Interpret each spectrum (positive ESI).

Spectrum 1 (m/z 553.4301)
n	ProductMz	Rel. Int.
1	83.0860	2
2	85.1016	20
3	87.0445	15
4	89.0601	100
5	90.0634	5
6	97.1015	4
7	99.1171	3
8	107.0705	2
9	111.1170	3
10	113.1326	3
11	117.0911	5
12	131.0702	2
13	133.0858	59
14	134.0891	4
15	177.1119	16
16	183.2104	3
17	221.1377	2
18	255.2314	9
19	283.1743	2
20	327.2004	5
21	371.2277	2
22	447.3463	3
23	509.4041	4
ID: C29H61O9+; most likely C29H60O9 as [M+H]+. No structure assigned. Confidence 0.88. It comes off at 336 s.
Fragment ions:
85.1016 = C6H13+
87.0445 = C4H7O2+
89.0601 = C4H9O2+
117.0911 = C6H13O2+
133.0858 = C6H13O3+
177.1119 = C8H17O4+
255.2314 = C16H31O2+
327.2004 = C14H31O8+
509.4041 = C27H57O8+ (loss of C2H4O)
Structure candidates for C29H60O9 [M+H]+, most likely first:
CCCCCCCCCCCCCOCCOCCOCCOCCOCCOCCOCCOCCO: 28%
something else: 72%

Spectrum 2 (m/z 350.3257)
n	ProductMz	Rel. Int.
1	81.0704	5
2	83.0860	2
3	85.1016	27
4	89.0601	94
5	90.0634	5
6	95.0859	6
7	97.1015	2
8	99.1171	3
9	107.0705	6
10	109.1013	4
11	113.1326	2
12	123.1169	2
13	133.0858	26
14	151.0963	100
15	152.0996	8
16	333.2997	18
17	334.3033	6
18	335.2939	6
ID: Tentatively 2-[2-(2-tridecoxyethoxy)ethoxy]ethanol, CCCCCCCCCCCCCOCCOCCOCCO or a related isomer (C19H40O4, [M+NH4]+). Confidence 0.56. It comes off at 337 s.
Fragment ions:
81.0704 = C6H9+
85.1016 = C6H13+
95.0859 = C7H11+
107.0705 = C4H11O3+
109.1013 = C8H13+
151.0963 = C6H15O4+
333.2997 = C19H41O4+ (loss of NH3)
Structure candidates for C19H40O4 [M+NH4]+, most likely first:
2-[2-(2-tridecoxyethoxy)ethoxy]ethanol, CCCCCCCCCCCCCOCCOCCOCCO: 56%
2-[2-[2-(11-methyldodecoxy)ethoxy]ethoxy]ethanol, CC(C)CCCCCCCCCCOCCOCCOCCO: 7%
something else: 37%

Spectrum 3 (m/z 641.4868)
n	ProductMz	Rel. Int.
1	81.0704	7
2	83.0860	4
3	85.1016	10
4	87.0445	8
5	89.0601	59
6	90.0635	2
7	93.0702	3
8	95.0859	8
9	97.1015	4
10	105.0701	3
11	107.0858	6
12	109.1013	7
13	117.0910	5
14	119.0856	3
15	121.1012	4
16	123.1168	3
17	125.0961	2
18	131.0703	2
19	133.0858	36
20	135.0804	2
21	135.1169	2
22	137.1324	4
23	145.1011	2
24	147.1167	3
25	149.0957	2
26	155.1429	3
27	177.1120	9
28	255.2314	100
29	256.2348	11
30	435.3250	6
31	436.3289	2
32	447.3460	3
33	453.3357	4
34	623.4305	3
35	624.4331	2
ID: Fragments with one fitting formula: 133.0858 C6H13O3+, 109.1013 C8H13+, 107.0858 C8H11+, 95.0859 C7H11+, 89.0601 C4H9O2+, 87.0445 C4H7O2+, 85.1016 C6H13+, 81.0704 C6H9+. It comes off at 337 s.

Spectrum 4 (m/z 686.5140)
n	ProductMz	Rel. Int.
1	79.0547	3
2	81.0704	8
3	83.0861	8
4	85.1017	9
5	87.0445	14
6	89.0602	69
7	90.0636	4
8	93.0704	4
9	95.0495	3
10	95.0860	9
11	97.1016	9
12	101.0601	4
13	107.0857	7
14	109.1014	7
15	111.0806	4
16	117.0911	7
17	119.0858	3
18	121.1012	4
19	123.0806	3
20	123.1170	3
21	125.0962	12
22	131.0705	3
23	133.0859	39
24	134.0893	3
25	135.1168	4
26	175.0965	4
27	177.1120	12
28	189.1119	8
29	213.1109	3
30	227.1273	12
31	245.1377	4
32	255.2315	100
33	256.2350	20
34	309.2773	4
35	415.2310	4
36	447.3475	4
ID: Fragments with one fitting formula: 133.0859 C6H13O3+, 125.0962 C8H13O+, 117.0911 C6H13O2+, 109.1014 C8H13+, 107.0857 C8H11+, 97.1016 C7H13+, 95.0860 C7H11+, 89.0602 C4H9O2+, 87.0445 C4H7O2+, 85.1017 C6H13+, 83.0861 C6H11+, 81.0704 C6H9+. It comes off at 338 s.

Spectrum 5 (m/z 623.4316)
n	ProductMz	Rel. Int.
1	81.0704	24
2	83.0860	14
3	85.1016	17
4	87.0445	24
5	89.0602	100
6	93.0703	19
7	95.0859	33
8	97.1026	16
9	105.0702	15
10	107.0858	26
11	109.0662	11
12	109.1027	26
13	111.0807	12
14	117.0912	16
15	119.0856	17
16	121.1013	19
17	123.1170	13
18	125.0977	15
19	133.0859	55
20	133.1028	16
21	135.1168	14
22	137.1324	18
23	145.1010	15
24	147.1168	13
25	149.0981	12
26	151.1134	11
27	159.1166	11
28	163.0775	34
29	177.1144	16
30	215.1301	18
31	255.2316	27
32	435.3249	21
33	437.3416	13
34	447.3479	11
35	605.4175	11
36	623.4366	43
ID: Ion formula probably C39H59O6+. A better scan would help confirm this. Confidence 0.81. It comes off at 338 s.
Fragment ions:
81.0704 = C6H9+
83.0860 = C6H11+
85.1016 = C6H13+
87.0445 = C4H7O2+
93.0703 = C7H9+
95.0859 = C7H11+
105.0702 = C8H9+
107.0858 = C8H11+
111.0807 = C7H11O+
117.0912 = C6H13O2+
119.0856 = C9H11+
121.1013 = C9H13+
123.1170 = C9H15+
135.1168 = C10H15+
137.1324 = C10H17+
145.1010 = C11H13+
147.1168 = C11H15+
159.1166 = C12H15+
255.2316 = C16H31O2+
435.3249 = C30H43O2+
437.3416 = C30H45O2+
447.3479 = C28H47O4+
623.4366 = C39H59O6+ precursor

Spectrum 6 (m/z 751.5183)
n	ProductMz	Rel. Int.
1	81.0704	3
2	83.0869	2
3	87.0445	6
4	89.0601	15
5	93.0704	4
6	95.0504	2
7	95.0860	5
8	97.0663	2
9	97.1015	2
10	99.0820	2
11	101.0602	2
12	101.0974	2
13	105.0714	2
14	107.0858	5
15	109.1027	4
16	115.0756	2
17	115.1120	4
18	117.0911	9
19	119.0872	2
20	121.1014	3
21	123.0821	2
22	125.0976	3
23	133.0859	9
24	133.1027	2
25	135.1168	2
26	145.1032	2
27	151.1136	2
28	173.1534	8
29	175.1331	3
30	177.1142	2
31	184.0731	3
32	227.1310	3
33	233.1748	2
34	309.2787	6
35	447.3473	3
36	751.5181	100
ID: Ion formula probably C37H76NaO13+. Another ion of the same compound would help confirm this. Confidence 0.68. It comes off at 338 s.
Fragment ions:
81.0704 = C6H9+
87.0445 = C4H7O2+
89.0601 = C4H9O2+
93.0704 = C7H9+
95.0860 = C7H11+
97.1015 = C7H13+
101.0602 = C5H9O2+
107.0858 = C8H11+
115.0756 = C6H11O2+
115.1120 = C7H15O+
117.0911 = C6H13O2+
121.1014 = C9H13+
133.0859 = C6H13O3+
135.1168 = C10H15+
173.1534 = C10H21O2+
175.1331 = C9H19O3+
184.0731 = C9H12O4+•
233.1748 = C12H25O4+
309.2787 = C20H37O2+
751.5181 = C37H76NaO13+ precursor

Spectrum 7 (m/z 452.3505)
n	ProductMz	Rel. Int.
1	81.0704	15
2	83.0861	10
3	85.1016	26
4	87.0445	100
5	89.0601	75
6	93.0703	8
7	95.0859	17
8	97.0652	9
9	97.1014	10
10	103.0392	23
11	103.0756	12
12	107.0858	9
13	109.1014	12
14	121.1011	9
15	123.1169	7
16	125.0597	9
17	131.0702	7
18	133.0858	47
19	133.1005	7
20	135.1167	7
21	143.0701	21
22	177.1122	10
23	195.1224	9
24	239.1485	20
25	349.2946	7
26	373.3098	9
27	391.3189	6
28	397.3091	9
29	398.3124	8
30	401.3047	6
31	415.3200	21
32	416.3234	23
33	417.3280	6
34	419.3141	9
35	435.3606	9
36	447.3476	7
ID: Fragments with one fitting formula: 143.0701 C7H11O3+, 135.1167 C10H15+, 133.0858 C6H13O3+, 131.0702 C6H11O3+, 125.0597 C7H9O2+, 123.1169 C9H15+, 121.1011 C9H13+, 109.1014 C8H13+, 107.0858 C8H11+, 103.0756 C5H11O2+, 103.0392 C4H7O3+, 97.1014 C7H13+, 97.0652 C6H9O+, 95.0859 C7H11+, 93.0703 C7H9+, 89.0601 C4H9O2+, 87.0445 C4H7O2+, 85.1016 C6H13+, 83.0861 C6H11+, 81.0704 C6H9+. It comes off at 338 s.

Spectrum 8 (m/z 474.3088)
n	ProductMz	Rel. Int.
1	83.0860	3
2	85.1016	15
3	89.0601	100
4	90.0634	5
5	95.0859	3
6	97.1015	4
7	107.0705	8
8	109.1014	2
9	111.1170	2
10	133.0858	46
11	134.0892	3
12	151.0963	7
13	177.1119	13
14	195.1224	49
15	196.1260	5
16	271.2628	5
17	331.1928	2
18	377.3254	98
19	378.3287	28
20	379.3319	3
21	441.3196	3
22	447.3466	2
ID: Tentatively CCCCCCCCCCCCCOCCOCCOCCOCCOS(=O)(=O)O or a related isomer (C21H44O8S, [M+NH4]+). Likely class: Organic sulfuric acids and derivatives. Confidence 0.62. It comes off at 339 s.
Fragment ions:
85.1016 = C6H13+
89.0601 = C4H9O2+
107.0705 = C4H11O3+
133.0858 = C6H13O3+
151.0963 = C6H15O4+
177.1119 = C8H17O4+
195.1224 = C8H19O5+
271.2628 = C17H35O2+
377.3254 = C21H45O5+ (loss of H3NO3S)
Structure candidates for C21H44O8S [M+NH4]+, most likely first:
CCCCCCCCCCCCCOCCOCCOCCOCCOS(=O)(=O)O: 62%
something else: 38%

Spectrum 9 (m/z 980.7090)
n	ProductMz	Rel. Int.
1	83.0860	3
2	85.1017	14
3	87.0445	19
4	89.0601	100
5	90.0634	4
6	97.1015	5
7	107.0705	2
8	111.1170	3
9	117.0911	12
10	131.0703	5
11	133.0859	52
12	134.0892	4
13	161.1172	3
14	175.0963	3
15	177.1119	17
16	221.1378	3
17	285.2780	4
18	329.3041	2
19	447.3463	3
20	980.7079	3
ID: Tentatively CCCCCCCCCCCCCCOCCOCCOCCOCCOCCOCCOCCOCCOCCOCCOCCOCCOCCOCCOCCOCCOCCO or a related isomer (C48H98O18, [M+NH4]+). Confidence 0.51. It comes off at 341 s.
Fragment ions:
85.1017 = C6H13+
87.0445 = C4H7O2+
89.0601 = C4H9O2+
97.1015 = C7H13+
117.0911 = C6H13O2+
131.0703 = C6H11O3+
133.0859 = C6H13O3+
177.1119 = C8H17O4+
980.7079 = C48H102NO18+ precursor
Structure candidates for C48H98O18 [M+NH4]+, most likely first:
CCCCCCCCCCCCCCOCCOCCOCCOCCOCCOCCOCCOCCOCCOCCOCCOCCOCCOCCOCCOCCOCCO: 30%
something else: 70%

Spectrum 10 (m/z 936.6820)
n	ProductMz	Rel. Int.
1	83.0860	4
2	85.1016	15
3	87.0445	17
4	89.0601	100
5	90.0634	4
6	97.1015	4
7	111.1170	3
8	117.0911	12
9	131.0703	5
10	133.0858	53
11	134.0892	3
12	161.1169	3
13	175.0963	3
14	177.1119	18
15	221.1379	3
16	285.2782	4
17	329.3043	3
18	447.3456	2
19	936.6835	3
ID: Tentatively CCCCCCCCCCCCCCOCCOCCOCCOCCOCCOCCOCCOCCOCCOCCOCCOCCOCCOCCOCCOCCO or a related isomer (C46H94O17, [M+NH4]+). Confidence 0.52. It comes off at 342 s.
Fragment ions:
85.1016 = C6H13+
87.0445 = C4H7O2+
89.0601 = C4H9O2+
97.1015 = C7H13+
117.0911 = C6H13O2+
131.0703 = C6H11O3+
133.0858 = C6H13O3+
177.1119 = C8H17O4+
285.2782 = C18H37O2+
936.6835 = C46H98NO17+ precursor
Structure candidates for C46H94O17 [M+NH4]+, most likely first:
CCCCCCCCCCCCCCOCCOCCOCCOCCOCCOCCOCCOCCOCCOCCOCCOCCOCCOCCOCCOCCO: 41%
something else: 59%

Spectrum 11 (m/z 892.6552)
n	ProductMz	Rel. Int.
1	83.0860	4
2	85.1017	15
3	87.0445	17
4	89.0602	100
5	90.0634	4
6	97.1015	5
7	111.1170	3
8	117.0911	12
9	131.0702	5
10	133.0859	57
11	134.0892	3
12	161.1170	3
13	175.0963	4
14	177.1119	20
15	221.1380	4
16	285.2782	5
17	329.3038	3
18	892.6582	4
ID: Tentatively CCCCCCCCCCCCCCOCCOCCOCCOCCOCCOCCOCCOCCOCCOCCOCCOCCOCCOCCOCCO or a related isomer (C44H90O16, [M+NH4]+). Confidence 0.52. It comes off at 342 s.
Fragment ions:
85.1017 = C6H13+
87.0445 = C4H7O2+
89.0602 = C4H9O2+
97.1015 = C7H13+
117.0911 = C6H13O2+
131.0702 = C6H11O3+
133.0859 = C6H13O3+
177.1119 = C8H17O4+
285.2782 = C18H37O2+
892.6582 = C44H94NO16+ precursor
Structure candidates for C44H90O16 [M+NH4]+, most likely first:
CCCCCCCCCCCCCCOCCOCCOCCOCCOCCOCCOCCOCCOCCOCCOCCOCCOCCOCCOCCO: 33%
something else: 67%

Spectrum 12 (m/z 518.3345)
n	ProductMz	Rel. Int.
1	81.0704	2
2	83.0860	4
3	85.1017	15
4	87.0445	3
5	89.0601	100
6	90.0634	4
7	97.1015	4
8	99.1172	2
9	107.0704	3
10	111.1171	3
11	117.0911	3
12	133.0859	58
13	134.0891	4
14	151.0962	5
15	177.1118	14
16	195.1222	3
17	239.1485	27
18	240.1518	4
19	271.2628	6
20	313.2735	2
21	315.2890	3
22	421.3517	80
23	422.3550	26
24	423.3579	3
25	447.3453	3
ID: Tentatively CCCCCCCCCCCCCOCCOCCOCCOCCOCCOS(=O)(=O)O or a related isomer (C23H48O9S, [M+NH4]+). Likely class: Organic sulfuric acids and derivatives. Confidence 0.69. It comes off at 342 s.
Fragment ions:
85.1017 = C6H13+
89.0601 = C4H9O2+
97.1015 = C7H13+
133.0859 = C6H13O3+
151.0962 = C6H15O4+
177.1118 = C8H17O4+
239.1485 = C10H23O6+
271.2628 = C17H35O2+
421.3517 = C23H49O6+ (loss of H3NO3S)
Structure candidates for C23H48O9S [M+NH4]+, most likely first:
CCCCCCCCCCCCCOCCOCCOCCOCCOCCOS(=O)(=O)O: 69%
something else: 31%

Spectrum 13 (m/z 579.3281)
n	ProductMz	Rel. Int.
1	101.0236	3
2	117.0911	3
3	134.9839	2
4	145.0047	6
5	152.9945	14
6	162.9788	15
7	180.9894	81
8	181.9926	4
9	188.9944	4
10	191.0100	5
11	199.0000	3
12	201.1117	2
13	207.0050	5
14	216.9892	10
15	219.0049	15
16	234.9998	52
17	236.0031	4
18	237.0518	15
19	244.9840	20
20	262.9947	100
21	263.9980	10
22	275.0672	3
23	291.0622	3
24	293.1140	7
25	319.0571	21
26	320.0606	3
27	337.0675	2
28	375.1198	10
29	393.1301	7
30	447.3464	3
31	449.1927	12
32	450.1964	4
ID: Ion formula probably C28H52O10P+. Confidence 0.67. It comes off at 342 s.
Fragment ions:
145.0047 = C5H6O3P+
152.9945 = C3H6O5P+
162.9788 = C4H4O5P+
180.9894 = C4H6O6P+
188.9944 = C6H6O5P+
191.0100 = C6H8O5P+
207.0050 = C6H8O6P+
216.9892 = C7H6O6P+
219.0049 = C7H8O6P+
234.9998 = C7H8O7P+
237.0518 = C8H14O6P+
244.9840 = C8H6O7P+
262.9947 = C8H8O8P+
293.1140 = C12H22O6P+
393.1301 = C16H26O9P+
449.1927 = C20H34O9P+

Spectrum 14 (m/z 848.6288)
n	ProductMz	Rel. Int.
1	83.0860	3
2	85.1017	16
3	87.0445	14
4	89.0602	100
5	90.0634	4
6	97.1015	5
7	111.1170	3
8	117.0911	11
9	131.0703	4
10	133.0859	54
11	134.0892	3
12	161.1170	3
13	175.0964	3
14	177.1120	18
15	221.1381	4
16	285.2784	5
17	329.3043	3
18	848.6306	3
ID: C42H90NO15+; most likely C42H86O15 as [M+NH4]+. No structure assigned. Confidence 0.78. It comes off at 343 s.
Fragment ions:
85.1017 = C6H13+
87.0445 = C4H7O2+
89.0602 = C4H9O2+
97.1015 = C7H13+
117.0911 = C6H13O2+
131.0703 = C6H11O3+
133.0859 = C6H13O3+
177.1120 = C8H17O4+
285.2784 = C18H37O2+
848.6306 = C42H90NO15+ precursor
Structure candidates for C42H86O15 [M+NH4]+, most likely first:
CCCCCCCCCCCCCCOCCOCCOCCOCCOCCOCCOCCOCCOCCOCCOCCOCCOCCOCCO: 47%
something else: 53%

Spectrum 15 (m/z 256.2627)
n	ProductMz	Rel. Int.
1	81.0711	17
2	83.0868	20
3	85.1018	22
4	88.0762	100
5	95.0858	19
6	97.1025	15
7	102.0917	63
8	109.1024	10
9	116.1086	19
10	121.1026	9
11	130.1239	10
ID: Ranked ion formulas (unconfirmed): C16H34NO+ (score 0.63, explains 51%). The first would be C16H33NO as [M+H]+. Under C16H34NO+: main product ions: 102.0917 C5H12NO+, 95.0858 C7H11+, 88.0762 C4H10NO+, 85.1018 C6H13+. It comes off at 343 s.

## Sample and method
Source given for the study: environmental samples
MS platform: Q Exactive
Sample: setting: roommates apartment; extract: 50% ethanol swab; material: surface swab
Study: MS Human Habitat Group 4
